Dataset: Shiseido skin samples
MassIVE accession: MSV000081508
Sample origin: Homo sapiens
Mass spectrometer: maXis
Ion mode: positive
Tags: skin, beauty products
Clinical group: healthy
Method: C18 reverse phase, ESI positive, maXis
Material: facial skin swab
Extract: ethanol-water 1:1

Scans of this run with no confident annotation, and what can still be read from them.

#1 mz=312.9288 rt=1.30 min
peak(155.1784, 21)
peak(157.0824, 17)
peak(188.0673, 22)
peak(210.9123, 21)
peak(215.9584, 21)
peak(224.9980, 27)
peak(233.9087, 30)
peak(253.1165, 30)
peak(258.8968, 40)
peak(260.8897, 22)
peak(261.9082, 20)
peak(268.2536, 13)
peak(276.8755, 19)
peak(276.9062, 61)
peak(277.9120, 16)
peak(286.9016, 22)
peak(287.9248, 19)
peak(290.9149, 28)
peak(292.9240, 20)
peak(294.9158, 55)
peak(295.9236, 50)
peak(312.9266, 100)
Likely inorganic or metal-containing ion. A better scan would help confirm this.

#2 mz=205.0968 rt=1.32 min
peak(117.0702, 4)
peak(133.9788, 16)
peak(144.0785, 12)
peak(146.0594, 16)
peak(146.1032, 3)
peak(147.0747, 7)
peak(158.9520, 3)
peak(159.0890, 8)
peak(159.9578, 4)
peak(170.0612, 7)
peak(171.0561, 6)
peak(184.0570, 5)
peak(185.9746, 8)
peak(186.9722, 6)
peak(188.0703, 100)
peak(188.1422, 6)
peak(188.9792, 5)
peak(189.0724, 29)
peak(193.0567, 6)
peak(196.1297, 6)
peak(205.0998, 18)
[M+H]+ of C11H12N2O2, probably Tryptophan, NC(Cc1c[nH]c2ccccc12)C(=O)O. Likely class: Indoles and derivatives. A better scan would help confirm this.
Assigned peaks: 117.0702 = C9H9+ (loss of C2H4N2O2) | 146.0594 = C9H8NO+ (loss of C2H5NO) | 170.0612 = C11H8NO+ (loss of H2O + NH3) | 171.0561 = C10H7N2O+ (loss of CH6O) | 188.0703 = C11H10NO2+ (loss of NH3) | 205.0998 = precursor
Ranked candidates for C11H12N2O2 [M+H]+: Tryptophan, NC(Cc1c[nH]c2ccccc12)C(=O)O (0.79) | other (0.21)

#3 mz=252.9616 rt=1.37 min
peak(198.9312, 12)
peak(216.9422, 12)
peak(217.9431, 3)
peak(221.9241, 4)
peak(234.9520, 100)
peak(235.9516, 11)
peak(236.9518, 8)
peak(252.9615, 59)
Likely inorganic or metal-containing ion.

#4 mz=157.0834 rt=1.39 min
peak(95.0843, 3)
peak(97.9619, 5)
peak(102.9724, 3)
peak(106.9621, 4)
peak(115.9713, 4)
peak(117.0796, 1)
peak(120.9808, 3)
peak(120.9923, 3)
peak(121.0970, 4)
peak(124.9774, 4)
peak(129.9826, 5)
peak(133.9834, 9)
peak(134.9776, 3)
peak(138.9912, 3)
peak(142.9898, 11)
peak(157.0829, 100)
Ion formula probably C6H14NaO3+. A better scan would help confirm this.

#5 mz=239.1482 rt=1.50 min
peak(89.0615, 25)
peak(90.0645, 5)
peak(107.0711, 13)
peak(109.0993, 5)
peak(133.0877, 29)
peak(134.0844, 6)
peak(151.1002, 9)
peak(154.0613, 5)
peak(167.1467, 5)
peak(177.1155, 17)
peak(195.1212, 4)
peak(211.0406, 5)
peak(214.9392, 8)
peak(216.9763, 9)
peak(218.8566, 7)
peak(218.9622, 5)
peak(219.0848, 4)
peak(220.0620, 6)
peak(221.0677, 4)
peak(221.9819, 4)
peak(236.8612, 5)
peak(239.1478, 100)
The ion is C10H23O6+. A better scan would help confirm this.

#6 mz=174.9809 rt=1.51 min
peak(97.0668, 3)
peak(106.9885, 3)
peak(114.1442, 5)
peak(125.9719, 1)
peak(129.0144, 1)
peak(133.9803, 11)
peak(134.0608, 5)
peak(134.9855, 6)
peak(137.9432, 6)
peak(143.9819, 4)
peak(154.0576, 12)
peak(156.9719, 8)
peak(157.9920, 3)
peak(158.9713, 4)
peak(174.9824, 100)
Likely inorganic or metal-containing ion. A better scan would help confirm this.

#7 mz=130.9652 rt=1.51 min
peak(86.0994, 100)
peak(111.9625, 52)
Likely inorganic or metal-containing ion. A better scan would help confirm this.

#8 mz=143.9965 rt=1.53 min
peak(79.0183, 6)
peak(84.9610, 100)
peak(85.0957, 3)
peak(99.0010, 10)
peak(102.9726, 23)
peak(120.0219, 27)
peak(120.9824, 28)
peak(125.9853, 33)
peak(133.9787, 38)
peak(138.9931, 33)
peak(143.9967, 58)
Likely inorganic or metal-containing ion.

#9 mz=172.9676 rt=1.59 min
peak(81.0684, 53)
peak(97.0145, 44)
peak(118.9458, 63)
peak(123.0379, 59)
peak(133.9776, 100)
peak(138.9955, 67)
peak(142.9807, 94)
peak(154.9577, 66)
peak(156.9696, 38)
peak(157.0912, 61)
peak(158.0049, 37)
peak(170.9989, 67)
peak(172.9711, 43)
Likely inorganic or metal-containing ion. A better scan would help confirm this.

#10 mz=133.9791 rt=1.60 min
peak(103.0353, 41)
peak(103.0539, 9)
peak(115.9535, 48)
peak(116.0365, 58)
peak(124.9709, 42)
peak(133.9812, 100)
Likely inorganic or metal-containing ion. A better scan would help confirm this.

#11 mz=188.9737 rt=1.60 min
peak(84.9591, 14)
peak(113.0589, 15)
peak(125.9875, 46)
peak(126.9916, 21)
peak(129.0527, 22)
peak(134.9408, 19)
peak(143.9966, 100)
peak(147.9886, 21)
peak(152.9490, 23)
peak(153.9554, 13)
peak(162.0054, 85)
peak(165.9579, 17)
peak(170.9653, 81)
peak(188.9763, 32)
Likely inorganic or metal-containing ion. A better scan would help confirm this.

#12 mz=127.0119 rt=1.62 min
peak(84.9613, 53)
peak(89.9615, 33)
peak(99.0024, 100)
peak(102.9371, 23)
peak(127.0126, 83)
Likely inorganic or metal-containing ion. A better scan would help confirm this.

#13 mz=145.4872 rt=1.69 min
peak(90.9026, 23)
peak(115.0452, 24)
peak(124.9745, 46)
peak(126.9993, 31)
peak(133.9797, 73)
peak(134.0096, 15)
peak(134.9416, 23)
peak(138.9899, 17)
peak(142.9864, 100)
Likely inorganic or metal-containing ion.

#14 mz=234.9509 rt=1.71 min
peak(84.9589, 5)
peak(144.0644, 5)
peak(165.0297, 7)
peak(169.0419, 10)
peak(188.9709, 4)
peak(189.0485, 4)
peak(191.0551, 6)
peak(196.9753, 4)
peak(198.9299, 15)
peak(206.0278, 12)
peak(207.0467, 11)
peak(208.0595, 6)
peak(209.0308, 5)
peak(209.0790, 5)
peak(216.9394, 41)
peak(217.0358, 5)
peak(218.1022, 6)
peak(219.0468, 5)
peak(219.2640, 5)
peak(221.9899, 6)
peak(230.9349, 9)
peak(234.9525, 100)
Likely inorganic or metal-containing ion. A better scan would help confirm this.

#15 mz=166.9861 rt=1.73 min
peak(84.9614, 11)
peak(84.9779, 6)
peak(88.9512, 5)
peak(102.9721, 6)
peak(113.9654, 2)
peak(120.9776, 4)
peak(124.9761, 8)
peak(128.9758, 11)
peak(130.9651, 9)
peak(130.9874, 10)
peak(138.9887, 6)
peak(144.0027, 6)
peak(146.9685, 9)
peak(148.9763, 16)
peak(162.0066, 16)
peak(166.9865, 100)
Likely inorganic or metal-containing ion. A better scan would help confirm this.

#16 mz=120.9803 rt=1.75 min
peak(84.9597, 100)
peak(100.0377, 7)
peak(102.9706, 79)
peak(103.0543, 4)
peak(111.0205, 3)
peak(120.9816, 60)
Mass differences fit H2O to 102.9706, 2 H2O to 84.9597.

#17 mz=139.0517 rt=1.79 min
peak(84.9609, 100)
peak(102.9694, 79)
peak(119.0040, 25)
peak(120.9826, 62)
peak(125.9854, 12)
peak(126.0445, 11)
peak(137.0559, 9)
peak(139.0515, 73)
Likely inorganic or metal-containing ion.

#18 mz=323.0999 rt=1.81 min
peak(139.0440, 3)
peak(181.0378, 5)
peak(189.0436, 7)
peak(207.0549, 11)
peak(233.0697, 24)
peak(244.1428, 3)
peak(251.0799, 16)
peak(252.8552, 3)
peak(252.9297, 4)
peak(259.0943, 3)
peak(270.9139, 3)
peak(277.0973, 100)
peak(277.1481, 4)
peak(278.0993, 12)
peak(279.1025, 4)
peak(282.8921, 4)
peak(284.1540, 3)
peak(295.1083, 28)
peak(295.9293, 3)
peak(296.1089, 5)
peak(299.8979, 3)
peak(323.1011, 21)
Ion formula probably C16H16N2NaO4+.
Assigned peaks: 277.0973 = C15H14N2NaO2+ (loss of CH2O2) | 295.1083 = C15H16N2NaO3+ (loss of CO) | 323.1011 = precursor

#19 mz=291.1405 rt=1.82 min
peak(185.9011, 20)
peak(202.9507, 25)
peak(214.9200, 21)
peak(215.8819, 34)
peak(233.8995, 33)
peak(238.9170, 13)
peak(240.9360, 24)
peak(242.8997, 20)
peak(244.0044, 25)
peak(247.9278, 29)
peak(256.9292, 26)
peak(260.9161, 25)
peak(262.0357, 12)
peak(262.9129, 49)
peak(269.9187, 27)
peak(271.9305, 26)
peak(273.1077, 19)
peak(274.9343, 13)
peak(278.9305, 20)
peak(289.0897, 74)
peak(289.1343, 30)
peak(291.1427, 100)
Ion formula probably C11H24NaO7+. This ion alone may not settle the call. Some main peaks are unassigned, so the spectrum may be mixed.

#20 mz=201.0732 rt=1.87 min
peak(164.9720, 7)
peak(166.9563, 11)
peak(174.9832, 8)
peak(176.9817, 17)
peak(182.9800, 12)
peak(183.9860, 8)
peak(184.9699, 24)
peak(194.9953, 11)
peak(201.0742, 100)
Likely inorganic or metal-containing ion.

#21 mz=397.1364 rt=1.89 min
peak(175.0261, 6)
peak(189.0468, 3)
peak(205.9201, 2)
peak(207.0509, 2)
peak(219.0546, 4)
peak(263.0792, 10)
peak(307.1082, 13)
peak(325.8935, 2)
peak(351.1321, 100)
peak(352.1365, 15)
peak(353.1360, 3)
Ranked ion formulas (unconfirmed): C16H21N4O8+ (76% of fragment height). Mass differences fit CH2O2 to 351.1321.

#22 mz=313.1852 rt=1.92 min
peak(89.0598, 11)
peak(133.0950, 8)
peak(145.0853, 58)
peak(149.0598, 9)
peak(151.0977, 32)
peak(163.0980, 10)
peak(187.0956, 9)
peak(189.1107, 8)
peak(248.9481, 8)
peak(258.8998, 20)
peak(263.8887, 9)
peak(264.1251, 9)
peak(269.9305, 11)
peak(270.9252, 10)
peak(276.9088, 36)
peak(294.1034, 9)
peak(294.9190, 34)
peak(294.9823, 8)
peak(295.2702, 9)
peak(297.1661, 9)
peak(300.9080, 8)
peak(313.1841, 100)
The ion is C13H29O8+. A better scan would help confirm this.
